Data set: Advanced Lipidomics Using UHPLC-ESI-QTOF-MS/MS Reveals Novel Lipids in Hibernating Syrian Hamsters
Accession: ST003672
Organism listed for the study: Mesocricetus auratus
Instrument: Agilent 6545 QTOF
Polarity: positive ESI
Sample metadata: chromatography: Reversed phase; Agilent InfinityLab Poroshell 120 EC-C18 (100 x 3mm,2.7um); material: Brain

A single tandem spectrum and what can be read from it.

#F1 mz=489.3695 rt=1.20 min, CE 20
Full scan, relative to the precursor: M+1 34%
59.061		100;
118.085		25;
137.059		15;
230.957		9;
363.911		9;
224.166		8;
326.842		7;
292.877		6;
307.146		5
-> Formula candidates: C29H49N2O4+ (score 0.19, explains 62%). Small ions: 118.085 C5H12NO2+, 59.061 C2H7N2+.
